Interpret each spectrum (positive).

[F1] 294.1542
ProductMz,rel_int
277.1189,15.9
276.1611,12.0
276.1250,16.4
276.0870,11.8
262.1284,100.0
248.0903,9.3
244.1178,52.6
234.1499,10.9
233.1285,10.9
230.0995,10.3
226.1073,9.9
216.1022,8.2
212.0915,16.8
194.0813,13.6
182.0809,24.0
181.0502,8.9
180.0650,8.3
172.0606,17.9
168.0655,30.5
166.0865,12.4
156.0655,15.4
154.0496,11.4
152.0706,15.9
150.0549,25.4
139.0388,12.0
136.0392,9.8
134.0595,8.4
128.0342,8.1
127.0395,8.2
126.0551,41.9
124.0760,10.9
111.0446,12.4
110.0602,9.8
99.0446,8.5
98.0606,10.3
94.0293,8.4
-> C12H24NO7+; most likely C12H23NO7 as [M+H]+. No structure assigned. Retention 2.6 min.

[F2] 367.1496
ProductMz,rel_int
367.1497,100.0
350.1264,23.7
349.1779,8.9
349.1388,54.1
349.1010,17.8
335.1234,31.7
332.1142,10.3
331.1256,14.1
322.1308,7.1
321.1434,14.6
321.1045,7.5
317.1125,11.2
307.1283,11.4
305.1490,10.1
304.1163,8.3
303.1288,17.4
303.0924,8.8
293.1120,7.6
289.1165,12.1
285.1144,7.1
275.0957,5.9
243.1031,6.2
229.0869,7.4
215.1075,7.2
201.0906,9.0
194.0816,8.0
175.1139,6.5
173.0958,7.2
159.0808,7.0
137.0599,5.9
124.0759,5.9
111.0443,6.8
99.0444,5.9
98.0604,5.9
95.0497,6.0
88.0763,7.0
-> The ion is C17H23N2O7+. This scan alone may not settle the call. Retention 2.8 min.

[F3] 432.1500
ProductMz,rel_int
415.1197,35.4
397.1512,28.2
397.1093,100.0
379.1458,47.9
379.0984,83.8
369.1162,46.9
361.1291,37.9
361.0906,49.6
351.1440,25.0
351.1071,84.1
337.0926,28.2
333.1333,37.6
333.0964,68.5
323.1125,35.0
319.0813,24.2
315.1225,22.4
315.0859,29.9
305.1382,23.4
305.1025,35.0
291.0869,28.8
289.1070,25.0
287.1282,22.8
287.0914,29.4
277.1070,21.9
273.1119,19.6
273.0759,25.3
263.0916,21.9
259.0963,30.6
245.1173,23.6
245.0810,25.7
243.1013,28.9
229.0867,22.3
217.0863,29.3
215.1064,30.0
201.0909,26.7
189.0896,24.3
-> C18H26NO11+; most likely C18H22O11 as [M+NH4]+. No structure assigned. Retention 2.8 min.

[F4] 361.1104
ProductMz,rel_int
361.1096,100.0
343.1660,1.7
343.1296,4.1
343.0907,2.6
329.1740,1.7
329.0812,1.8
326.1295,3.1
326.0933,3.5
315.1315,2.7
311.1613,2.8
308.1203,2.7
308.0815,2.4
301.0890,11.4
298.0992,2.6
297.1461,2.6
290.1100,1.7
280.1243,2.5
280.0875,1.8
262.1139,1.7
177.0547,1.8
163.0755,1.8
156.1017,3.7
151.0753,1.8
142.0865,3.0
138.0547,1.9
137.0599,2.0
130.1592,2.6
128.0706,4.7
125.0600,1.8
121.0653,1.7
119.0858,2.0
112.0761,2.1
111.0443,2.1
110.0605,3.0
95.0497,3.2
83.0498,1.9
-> The ion is C13H22NaO10+. This ion alone may not settle the call. Retention 2.8 min.

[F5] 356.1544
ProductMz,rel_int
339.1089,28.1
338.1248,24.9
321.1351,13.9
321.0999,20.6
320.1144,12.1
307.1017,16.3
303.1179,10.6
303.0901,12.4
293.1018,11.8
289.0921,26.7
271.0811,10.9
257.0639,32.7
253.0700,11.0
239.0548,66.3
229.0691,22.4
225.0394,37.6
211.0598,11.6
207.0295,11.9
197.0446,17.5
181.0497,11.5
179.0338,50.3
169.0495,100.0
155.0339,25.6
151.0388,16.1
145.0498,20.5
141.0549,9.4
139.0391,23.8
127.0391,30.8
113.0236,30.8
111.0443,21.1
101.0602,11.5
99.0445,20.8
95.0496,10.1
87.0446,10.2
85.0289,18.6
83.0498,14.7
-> C13H26NO10+; most likely C13H22O10 as [M+NH4]+. No structure assigned. Retention 2.6 min.

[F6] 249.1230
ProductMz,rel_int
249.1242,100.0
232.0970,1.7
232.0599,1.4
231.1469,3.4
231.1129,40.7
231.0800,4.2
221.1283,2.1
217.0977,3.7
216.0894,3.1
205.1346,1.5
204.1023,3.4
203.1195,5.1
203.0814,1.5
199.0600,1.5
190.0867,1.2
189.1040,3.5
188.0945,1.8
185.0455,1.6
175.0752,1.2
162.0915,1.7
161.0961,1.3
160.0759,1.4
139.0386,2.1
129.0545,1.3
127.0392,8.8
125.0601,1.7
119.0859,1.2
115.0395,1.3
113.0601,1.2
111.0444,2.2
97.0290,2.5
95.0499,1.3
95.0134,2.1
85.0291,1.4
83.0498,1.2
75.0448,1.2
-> The ion is C13H17N2O3+. This scan alone may not settle the call. Retention 2.7 min.

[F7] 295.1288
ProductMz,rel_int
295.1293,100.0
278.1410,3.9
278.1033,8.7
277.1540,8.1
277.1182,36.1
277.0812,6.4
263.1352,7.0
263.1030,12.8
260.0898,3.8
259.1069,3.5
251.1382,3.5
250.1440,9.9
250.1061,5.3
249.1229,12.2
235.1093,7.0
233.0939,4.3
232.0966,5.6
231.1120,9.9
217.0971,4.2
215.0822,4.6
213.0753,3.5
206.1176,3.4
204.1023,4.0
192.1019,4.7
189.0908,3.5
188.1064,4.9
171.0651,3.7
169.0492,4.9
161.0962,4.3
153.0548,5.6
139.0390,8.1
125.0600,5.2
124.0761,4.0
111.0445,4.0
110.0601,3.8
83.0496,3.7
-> C14H19N2O5+; most likely C14H18N2O5 as [M+H]+. No structure assigned. Retention 2.5 min.

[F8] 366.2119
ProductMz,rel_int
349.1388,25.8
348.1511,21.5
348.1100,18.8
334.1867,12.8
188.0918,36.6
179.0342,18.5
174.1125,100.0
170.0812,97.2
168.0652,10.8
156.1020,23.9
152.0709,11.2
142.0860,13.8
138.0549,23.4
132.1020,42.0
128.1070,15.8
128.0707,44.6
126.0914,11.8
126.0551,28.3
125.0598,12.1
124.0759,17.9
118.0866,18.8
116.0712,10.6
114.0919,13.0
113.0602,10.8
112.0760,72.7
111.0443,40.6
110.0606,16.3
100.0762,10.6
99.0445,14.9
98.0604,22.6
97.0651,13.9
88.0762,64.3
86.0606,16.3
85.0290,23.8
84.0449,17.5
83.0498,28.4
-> [M+H]+ of C16H31NO8; a weak lead is COC1C(C)OC(OC2C(C)OC(O)C(O)C2N(C)C)C(OC)C1O or something close to it. Retention 2.5 min.

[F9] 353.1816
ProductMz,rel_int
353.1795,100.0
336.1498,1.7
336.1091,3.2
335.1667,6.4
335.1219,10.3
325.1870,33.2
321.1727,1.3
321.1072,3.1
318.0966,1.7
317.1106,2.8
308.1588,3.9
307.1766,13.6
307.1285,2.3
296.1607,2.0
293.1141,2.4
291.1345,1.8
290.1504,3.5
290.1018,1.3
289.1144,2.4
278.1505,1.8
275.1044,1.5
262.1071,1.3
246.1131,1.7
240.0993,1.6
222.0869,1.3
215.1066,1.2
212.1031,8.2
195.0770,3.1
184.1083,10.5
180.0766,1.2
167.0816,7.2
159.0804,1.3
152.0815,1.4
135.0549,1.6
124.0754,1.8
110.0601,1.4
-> Formula candidates: C16H25N4O5+ 0.58. The first would be C16H24N4O5 as [M+H]+. Losses from the precursor: CO to 325.1870, CH2O2 to 307.1766. Low-mass fragments fit 167.0816 C8H11N2O2+. Retention 2.6 min.

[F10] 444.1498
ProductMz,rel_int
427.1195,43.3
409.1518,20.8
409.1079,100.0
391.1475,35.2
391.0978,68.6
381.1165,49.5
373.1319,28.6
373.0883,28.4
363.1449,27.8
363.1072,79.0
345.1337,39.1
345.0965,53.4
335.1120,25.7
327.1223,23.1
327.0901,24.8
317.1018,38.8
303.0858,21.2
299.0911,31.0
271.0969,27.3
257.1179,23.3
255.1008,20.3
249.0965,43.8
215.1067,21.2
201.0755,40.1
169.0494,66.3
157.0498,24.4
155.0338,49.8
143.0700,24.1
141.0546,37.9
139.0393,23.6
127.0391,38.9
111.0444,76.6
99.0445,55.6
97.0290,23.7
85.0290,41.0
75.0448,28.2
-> The ion is C19H26NO11+. Retention 2.8 min.

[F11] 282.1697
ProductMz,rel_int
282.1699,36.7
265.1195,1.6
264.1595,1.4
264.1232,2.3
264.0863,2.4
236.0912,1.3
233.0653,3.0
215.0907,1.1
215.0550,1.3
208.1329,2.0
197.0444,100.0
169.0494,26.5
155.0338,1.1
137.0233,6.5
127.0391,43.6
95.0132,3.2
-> The ion is C15H24NO4+. Retention 2.5 min.

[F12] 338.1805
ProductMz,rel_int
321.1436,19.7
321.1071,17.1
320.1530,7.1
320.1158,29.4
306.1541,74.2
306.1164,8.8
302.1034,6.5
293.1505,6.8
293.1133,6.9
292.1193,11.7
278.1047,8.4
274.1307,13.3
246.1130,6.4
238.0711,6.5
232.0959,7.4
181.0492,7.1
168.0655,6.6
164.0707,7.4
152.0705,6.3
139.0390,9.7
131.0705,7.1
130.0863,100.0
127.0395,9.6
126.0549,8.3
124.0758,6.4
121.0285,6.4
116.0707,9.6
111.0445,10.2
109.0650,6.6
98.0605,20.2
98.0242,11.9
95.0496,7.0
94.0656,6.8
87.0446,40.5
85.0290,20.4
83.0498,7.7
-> Tentative composition C14H28NO8+. The call may need more than this one scan. Retention 2.7 min.

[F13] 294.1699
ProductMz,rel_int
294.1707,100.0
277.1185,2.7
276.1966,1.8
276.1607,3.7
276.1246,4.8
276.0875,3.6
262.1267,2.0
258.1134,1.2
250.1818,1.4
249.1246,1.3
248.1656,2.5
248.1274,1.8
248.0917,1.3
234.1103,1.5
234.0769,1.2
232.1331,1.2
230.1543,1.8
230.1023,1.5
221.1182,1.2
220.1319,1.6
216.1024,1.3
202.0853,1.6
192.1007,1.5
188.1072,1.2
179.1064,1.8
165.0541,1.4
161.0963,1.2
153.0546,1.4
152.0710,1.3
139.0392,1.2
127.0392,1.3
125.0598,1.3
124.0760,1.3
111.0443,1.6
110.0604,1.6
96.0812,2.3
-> Tentative composition C16H24NO4+. Retention 2.8 min.

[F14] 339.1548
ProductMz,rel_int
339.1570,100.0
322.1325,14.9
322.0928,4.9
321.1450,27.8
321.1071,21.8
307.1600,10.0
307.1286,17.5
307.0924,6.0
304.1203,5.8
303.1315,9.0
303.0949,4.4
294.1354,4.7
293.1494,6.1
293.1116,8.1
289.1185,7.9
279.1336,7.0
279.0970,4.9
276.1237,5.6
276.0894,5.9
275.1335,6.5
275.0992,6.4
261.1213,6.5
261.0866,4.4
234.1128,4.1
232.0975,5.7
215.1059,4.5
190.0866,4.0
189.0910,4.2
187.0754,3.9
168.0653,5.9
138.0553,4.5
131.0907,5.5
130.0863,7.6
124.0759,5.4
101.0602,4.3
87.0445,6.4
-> Tentative composition C16H23N2O6+. Retention 2.7 min.

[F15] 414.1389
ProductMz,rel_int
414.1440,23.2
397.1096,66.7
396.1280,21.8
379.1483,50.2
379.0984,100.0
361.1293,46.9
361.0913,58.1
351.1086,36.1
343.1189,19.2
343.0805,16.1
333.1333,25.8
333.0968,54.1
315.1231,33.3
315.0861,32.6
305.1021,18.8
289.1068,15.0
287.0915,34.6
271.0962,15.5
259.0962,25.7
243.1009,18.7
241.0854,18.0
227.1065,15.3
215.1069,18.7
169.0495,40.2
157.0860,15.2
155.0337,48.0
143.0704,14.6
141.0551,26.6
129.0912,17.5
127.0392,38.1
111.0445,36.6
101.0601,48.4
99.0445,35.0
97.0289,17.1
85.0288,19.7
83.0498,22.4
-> C18H24NO10+; most likely C18H20O10 as [M+NH4]+. No structure assigned. Retention 2.5 min.

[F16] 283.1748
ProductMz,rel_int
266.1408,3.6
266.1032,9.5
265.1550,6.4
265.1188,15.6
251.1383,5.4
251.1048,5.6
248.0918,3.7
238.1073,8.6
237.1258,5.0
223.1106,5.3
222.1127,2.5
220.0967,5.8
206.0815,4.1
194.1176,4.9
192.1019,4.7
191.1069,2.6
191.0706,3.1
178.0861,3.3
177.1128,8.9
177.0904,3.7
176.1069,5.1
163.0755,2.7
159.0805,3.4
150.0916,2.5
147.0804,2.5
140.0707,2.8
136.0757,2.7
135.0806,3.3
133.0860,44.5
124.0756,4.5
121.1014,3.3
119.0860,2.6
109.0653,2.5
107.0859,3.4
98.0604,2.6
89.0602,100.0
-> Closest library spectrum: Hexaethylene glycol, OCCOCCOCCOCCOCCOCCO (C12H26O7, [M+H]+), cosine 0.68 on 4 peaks; too weak to name it. Formula candidates: C12H27O7+ 0.34. Low-mass fragments fit 133.0860 C6H13O3+, 89.0602 C4H9O2+. Possible markers: 133.0860 (polyethylene glycol unit), 89.0602 (polyethylene glycol unit). Retention 2.7 min.

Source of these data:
Source given for the study: environmental samples
Acquired on: Q Exactive
Preparation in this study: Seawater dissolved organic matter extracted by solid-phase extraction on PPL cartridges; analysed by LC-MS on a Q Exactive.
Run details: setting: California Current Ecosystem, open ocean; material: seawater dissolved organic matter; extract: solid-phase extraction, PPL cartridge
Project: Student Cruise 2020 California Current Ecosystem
